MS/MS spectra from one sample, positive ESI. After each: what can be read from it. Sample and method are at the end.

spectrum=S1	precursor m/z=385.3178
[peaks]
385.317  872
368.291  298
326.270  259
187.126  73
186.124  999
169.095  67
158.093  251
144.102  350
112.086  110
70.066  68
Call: [M+H]+ of C20H40N4O3; probably Ethyl lauroyl arginate, CCCCCCCCCCCC(=O)NC(CCCN=C(N)N)C(=O)OCC or a near isomer. Likely class: Carboxylic acids and derivatives. RT = 6.2 min.
Fragment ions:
- 112.086 C5H10N3+
- 144.102 C7H14NO2+
- 158.093 C6H12N3O2+
- 186.124 C8H16N3O2+
- 326.270 C19H36NO3+
- 368.291 C20H38N3O3+
- 385.317 C20H41N4O3+ precursor
Chance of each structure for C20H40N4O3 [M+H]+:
- Ethyl lauroyl arginate, CCCCCCCCCCCC(=O)NC(CCCN=C(N)N)C(=O)OCC, p=79%
- something else, p=21%

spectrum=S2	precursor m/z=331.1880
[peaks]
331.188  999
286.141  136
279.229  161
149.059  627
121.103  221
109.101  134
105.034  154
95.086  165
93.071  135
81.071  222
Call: Best ion formula, uncertain: C18H28NaO4+. RT = 6.4 min.
Fragment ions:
- 81.071 C6H9+
- 93.071 C7H9+
- 95.086 C7H11+
- 105.034 C7H5O+
- 109.101 C8H13+
- 149.059 C9H9O2+
- 331.188 C18H28NaO4+ precursor

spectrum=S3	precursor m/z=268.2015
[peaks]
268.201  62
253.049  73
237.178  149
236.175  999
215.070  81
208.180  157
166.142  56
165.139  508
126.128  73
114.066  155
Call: Ion C14H26N3O2+, likely [M+H]+ of C14H25N3O2; structure open. RT = 4.9 min.
Fragment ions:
- 114.066 C4H8N3O+
- 126.128 C8H16N+
- 165.139 C10H17N2+
- 208.180 C12H22N3+
- 236.175 C13H22N3O+
- 268.201 C14H26N3O2+ precursor

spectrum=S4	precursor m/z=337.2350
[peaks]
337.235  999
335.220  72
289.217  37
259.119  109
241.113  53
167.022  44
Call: Best ion formula, uncertain: C18H34NaO4+. A better scan would help confirm this. RT = 6.3 min

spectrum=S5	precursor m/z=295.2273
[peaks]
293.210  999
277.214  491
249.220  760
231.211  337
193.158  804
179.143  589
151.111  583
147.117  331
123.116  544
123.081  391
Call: The ion is C18H31O3+. RT = 6.8 min.
Fragment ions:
- 123.081 C8H11O+
- 123.116 C9H15+
- 147.117 C11H15+
- 151.111 C10H15O+
- 179.143 C12H19O+
- 193.158 C13H21O+
- 231.211 C17H27+
- 249.220 C17H29O+
- 277.214 C18H29O2+

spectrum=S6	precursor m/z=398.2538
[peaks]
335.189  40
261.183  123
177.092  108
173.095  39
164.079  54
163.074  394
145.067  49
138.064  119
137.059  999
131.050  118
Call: [M+NH4]+ of C21H32O6; a weak lead is Diacetoxy-6-gingerdiol, CCCCCC(CC(CCc1ccc(O)c(OC)c1)OC(C)=O)OC(C)=O or something close to it. Likely class: Fatty Acyls. RT = 7.1 min.
Fragment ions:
- 131.050 C9H7O+
- 137.059 C8H9O2+
- 163.074 C10H11O2+
Chance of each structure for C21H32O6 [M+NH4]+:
- Diacetoxy-6-gingerdiol, CCCCCC(CC(CCc1ccc(O)c(OC)c1)OC(C)=O)OC(C)=O, p=65%
- something else, p=35%

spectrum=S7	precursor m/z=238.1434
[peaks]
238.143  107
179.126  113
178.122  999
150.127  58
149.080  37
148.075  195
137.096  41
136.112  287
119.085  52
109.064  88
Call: Ion C13H20NO3+, likely [M+H]+ of C13H19NO3; structure open. RT = 5.4 min.
Fragment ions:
- 109.064 C7H9O+
- 119.085 C9H11+
- 136.112 C9H14N+
- 137.096 C9H13O+
- 148.075 C9H10NO+
- 150.127 C10H16N+
- 178.122 C11H16NO+
- 238.143 C13H20NO3+ precursor

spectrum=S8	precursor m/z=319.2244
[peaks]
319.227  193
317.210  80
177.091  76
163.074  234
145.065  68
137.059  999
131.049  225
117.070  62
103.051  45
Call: Ion C20H31O3+, likely [M+H]+ of C20H30O3; structure open. RT = 7.1 min.
Fragment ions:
- 117.070 C9H9+
- 131.049 C9H7O+
- 137.059 C8H9O2+
- 145.065 C10H9O+
- 163.074 C10H11O2+
- 177.091 C11H13O2+
- 319.227 C20H31O3+ precursor
Chance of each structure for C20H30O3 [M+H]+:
- 1-(4-hydroxy-3-methoxyphenyl)-11-methyldodec-9-en-3-one, COc1cc(CCC(=O)CCCCCC=CC(C)C)ccc1O, p=12%
- 1-(4-hydroxy-3-methoxyphenyl)-11-methyldodec-8-en-3-one, COc1cc(CCC(=O)CCCCC=CCC(C)C)ccc1O, p=6%
- 1-(4-hydroxy-3-methoxyphenyl)-10-methyldodec-8-en-3-one, CCC(C)C=CCCCCC(=O)CCc1ccc(O)c(OC)c1, p=6%
- something else, p=76%

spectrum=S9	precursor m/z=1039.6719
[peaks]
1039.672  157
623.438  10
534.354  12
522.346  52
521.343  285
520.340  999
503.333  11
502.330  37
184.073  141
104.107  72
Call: Best ion formula, uncertain: C52H101N2O14P2+. Some main peaks are unassigned, so the spectrum may be mixed. RT = 6.8 min

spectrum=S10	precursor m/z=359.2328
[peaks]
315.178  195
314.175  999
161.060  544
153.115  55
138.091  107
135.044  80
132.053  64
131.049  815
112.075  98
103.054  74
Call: Precursor loses C2H7N to 314.175. Ranked ion formulas (unconfirmed): C21H31N2O3+ (score 0.55, explains 76%). The first would be C21H30N2O3 as [M+H]+. Assuming C21H31N2O3+: assigned ions: 314.175 C19H24NO3+, 161.060 C10H9O2+, 138.091 C8H12NO+, 135.044 C8H7O2+, 131.049 C9H7O+, 112.075 C6H10NO+, 103.054 C8H7+. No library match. RT = 6.5 min

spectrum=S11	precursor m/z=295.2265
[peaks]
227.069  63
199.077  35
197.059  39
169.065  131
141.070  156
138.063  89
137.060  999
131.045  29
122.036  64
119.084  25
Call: Ion C18H31O3+, likely [M+H]+ of C18H30O3; structure open. A better scan would help confirm this. RT = 6.1 min.
Fragment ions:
- 137.060 C8H9O2+
- 141.070 C11H9+

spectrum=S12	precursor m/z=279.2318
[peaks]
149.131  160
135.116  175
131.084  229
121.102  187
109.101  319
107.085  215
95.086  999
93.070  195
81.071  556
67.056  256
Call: The ion is C18H31O2+. Likely class: Fatty Acyls. A better scan would help confirm this. RT = 7.1 min.
Fragment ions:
- 81.071 C6H9+
- 93.070 C7H9+
- 95.086 C7H11+
- 107.085 C8H11+
- 109.101 C8H13+
- 135.116 C10H15+
- 149.131 C11H17+

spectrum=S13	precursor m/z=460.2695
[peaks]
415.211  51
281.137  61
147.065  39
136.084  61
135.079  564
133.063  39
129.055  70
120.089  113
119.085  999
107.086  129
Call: Small ions: 129.055 C6H9O3+, 119.085 C9H11+, 107.086 C8H11+. Formula: undetermined. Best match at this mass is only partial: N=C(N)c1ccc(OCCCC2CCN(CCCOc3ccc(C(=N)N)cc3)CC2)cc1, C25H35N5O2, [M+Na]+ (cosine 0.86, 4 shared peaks). RT = 6.3 min

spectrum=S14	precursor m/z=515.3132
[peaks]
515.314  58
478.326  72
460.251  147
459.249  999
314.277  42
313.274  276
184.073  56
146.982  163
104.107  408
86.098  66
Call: Precursor loses C4H8 to 459.249. Small ions: 104.107 C5H14NO+. Formula: undetermined. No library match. RT = 7.0 min

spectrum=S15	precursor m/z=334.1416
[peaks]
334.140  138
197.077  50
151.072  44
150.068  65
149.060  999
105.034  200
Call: [M+Na]+ of C19H21NO3; best candidate, uncertain: Piperettine, O=C(C=CC=CC=Cc1ccc2c(c1)OCO2)N1CCCCC1. Likely class: Benzodioxoles. This ion alone may not settle the call. RT = 6.5 min.
Fragment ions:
- 105.034 C7H5O+
- 149.060 C9H9O2+
- 151.072 C7H12NaO2+
- 334.140 C19H21NNaO3+ precursor

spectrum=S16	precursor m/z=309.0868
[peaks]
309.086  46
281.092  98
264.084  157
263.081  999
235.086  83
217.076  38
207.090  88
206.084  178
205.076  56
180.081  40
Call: Likely Flazin, O=C(O)c1cc2c([nH]c3ccccc32)c(-c2ccc(CO)o2)n1 (C17H12N2O4, [M+H]+). Likely class: Harmala alkaloids. RT = 4.6 min.
Fragment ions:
- 205.076 C14H9N2+
- 206.084 C14H10N2+•
- 235.086 C15H11N2O+
- 263.081 C16H11N2O2+
- 281.092 C16H13N2O3+
- 309.086 C17H13N2O4+ precursor
Chance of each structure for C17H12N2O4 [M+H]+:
- Flazin, O=C(O)c1cc2c([nH]c3ccccc32)c(-c2ccc(CO)o2)n1, p=81%
- something else, p=19%

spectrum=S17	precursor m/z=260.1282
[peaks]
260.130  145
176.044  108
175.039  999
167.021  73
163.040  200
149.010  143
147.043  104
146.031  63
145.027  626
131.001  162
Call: Ion C15H18NO3+, likely [M+H]+ of C15H17NO3; structure open. A better scan would help confirm this. RT = 5.5 min.
Fragment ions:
- 145.027 C9H5O2+
- 163.040 C9H7O3+
- 175.039 C10H7O3+
- 260.130 C15H18NO3+ precursor

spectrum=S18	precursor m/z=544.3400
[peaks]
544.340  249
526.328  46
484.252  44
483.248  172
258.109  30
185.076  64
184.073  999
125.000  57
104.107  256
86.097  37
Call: Likely the lipid LPC 20:4 (C28H50NO7P, [M+H]+). RT = 6.8 min.
Fragment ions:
- 104.107 C5H14NO+
- 125.000 C2H6O4P+
- 184.073 C5H15NO4P+
- 526.328 C28H49NO6P+
- 544.340 C28H51NO7P+ precursor

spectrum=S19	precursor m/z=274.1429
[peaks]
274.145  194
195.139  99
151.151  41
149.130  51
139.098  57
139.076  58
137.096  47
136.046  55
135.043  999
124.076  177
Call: Ion C16H20NO3+, likely [M+H]+ of C16H19NO3; structure open. Likely class: Benzodioxoles. A better scan would help confirm this. RT = 5.5 min.
Fragment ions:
- 124.076 C7H10NO+
- 135.043 C8H7O2+
- 137.096 C9H13O+
- 139.076 C8H11O2+
- 274.145 C16H20NO3+ precursor
Chance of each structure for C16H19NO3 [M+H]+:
- Piperlonguminine, CC(C)CNC(=O)C=CC=Cc1ccc2c(c1)OCO2, p=20%
- Piperamide-C5:1, O=C(C=CCCc1ccc2c(c1)OCO2)N1CCCC1, p=5%
- something else, p=75%

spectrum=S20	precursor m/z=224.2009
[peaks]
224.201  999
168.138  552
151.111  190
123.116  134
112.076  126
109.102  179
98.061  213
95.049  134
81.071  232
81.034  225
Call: Likely the lipid FA 10:2 amide of isobutylamine (C14H25NO, [M+H]+). RT = 6.8 min.
Fragment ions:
- 81.034 C5H5O+
- 81.071 C6H9+
- 95.049 C6H7O+
- 98.061 C5H8NO+
- 109.102 C8H13+
- 112.076 C6H10NO+
- 123.116 C9H15+
- 151.111 C10H15O+
- 168.138 C10H18NO+
- 224.201 C14H26NO+ precursor

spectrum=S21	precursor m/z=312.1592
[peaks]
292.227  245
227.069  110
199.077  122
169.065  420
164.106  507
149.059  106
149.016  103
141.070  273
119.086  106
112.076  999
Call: [M+H]+ of C19H21NO3; best candidate, uncertain: Piperettine, O=C(C=CC=CC=Cc1ccc2c(c1)OCO2)N1CCCCC1. Likely class: Benzodioxoles. RT = 6.2 min.
Fragment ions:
- 112.076 C6H10NO+
- 119.086 C9H11+
- 141.070 C11H9+
- 149.059 C9H9O2+
- 164.106 C10H14NO+
- 169.065 C12H9O+
Chance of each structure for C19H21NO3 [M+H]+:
- Piperettine, O=C(C=CC=CC=Cc1ccc2c(c1)OCO2)N1CCCCC1, p=67%
- something else, p=33%

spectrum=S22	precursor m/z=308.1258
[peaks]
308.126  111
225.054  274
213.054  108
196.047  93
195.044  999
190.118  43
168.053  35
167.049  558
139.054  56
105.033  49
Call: Likely Piperine, O=C(C=CC=Cc1ccc2c(c1)OCO2)N1CCCCC1 (C17H19NO3, [M+Na]+). Likely class: Benzodioxoles. This ion alone may not settle the call. RT = 6.0 min.
Fragment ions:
- 105.033 C7H5O+
- 139.054 C11H7+
- 167.049 C12H7O+
- 195.044 C13H7O2+
- 213.054 C13H9O3+
- 225.054 C14H9O3+
- 308.126 C17H19NNaO3+ precursor

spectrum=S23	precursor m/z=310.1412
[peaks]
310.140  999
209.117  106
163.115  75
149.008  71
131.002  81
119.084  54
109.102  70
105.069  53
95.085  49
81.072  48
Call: Best ion formula, uncertain: C17H21NNaO3+. RT = 5.9 min.
Fragment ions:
- 95.085 C7H11+
- 105.069 C8H9+
- 109.102 C8H13+
- 149.008 C5H4NNaO3+•
- 209.117 C12H17O3+
- 310.140 C17H21NNaO3+ precursor

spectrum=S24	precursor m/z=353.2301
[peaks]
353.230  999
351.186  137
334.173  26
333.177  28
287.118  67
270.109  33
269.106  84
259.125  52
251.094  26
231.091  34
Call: Best ion formula, uncertain: C18H34NaO5+. A better scan would help confirm this. RT = 5.2 min

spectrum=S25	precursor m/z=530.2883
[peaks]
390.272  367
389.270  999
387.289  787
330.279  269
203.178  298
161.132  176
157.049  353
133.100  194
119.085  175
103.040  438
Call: Best ion formula, uncertain: C26H45NO8P+. Likely class: Glycerophospholipids. RT = 7.0 min.
Fragment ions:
- 103.040 C4H7O3+
- 119.085 C9H11+
- 133.100 C10H13+
- 157.049 C7H9O4+
- 161.132 C12H17+
- 203.178 C15H23+
- 330.279 C22H36NO+
- 387.289 C25H39O3+
- 389.270 C24H37O4+

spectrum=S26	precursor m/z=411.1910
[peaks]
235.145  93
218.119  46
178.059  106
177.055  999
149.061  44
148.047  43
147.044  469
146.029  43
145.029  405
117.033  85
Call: Likely COc1cc(C=CC(=O)NCCCCNC(=O)C=Cc2ccc(O)cc2)ccc1O (C23H26N2O5, [M+H]+). Likely class: Cinnamic acids and derivatives. RT = 4.5 min.
Fragment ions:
- 117.033 C8H5O+
- 145.029 C9H5O2+
- 147.044 C9H7O2+ coumaroyl acylium
- 177.055 C10H9O3+ feruloyl acylium
Chance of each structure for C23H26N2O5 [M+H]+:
- COc1cc(C=CC(=O)NCCCCNC(=O)C=Cc2ccc(O)cc2)ccc1O, p=72%
- Coumaroyl feruloylputrescine, COc1cc(C=CC(=O)N(CCCCN)C(=O)C=Cc2ccc(O)cc2)ccc1O, p=4%
- something else, p=24%

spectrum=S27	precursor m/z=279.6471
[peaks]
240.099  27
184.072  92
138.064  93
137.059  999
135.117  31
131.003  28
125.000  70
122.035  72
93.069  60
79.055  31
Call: Likely inorganic or metal-containing ion. A better scan would help confirm this. RT = 6.7 min

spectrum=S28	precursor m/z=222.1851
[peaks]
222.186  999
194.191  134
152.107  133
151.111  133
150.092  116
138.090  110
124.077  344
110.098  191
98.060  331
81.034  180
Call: Best ion formula, uncertain: C14H24NO+. This spectrum alone may not be enough to confirm it. RT = 6.6 min.
Fragment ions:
- 81.034 C5H5O+
- 98.060 C5H8NO+
- 150.092 C9H12NO+
- 151.111 C10H15O+
- 152.107 C9H14NO+
- 194.191 C13H24N+
- 222.186 C14H24NO+ precursor

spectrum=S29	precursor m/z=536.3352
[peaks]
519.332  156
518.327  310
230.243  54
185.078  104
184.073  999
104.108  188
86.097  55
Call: Ion C26H51NO8P+, likely [M+H]+ of C26H50NO8P; structure open. Likely class: Glycerophospholipids. RT = 5.8 min.
Fragment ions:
- 86.097 C5H12N+
- 184.073 C5H15NO4P+

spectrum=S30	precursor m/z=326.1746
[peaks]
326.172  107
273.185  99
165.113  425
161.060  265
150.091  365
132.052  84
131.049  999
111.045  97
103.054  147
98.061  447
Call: Ion C20H24NO3+, likely [M+H]+ of C20H23NO3; structure open. Likely class: Benzodioxoles. A better scan would help confirm this. RT = 6.6 min.
Fragment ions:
- 98.061 C5H8NO+
- 103.054 C8H7+
- 111.045 C6H7O2+
- 131.049 C9H7O+
- 150.091 C9H12NO+
- 161.060 C10H9O2+
- 326.172 C20H24NO3+ precursor
Chance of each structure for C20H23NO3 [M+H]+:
- O=C(C=CC=CCCC=Cc1ccc2c(c1)OCO2)N1CCCC1, p=42%
- something else, p=58%

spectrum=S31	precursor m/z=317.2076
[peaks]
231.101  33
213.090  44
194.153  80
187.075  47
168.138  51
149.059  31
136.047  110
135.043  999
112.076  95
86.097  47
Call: Small ions: 168.138 C10H18NO+, 112.076 C6H10NO+. Formula: undetermined. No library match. RT = 6.6 min

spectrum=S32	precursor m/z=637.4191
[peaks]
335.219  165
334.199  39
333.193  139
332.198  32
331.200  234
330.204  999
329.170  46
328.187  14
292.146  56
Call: Best ion formula, uncertain: C36H58N2NaO6+. RT = 6.4 min.
Fragment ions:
- 333.193 C20H26N2NaO+
- 335.219 C18H32NaO4+

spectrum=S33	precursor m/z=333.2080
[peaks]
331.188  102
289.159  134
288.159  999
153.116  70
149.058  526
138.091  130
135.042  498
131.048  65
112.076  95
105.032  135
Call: Best ion formula, uncertain: C20H29O4+. A better scan would help confirm this. Some main peaks are unassigned, so the spectrum may be mixed. RT = 6.0 min

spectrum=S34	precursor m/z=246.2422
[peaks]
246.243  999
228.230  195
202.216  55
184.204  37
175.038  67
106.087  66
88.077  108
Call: The ion is C14H32NO2+. A better scan would help confirm this. RT = 5.0 min

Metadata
Source given for the study: food metagenome
MS platform: maXis
Preparation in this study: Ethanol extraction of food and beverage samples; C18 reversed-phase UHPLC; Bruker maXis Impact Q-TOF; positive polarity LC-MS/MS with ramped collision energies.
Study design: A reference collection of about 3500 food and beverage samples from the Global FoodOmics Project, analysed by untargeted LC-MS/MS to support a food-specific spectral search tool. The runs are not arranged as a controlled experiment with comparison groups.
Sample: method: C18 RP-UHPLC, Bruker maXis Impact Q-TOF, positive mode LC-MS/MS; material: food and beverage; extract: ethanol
Dataset: Global Foodomics dataset 3500
MassIVE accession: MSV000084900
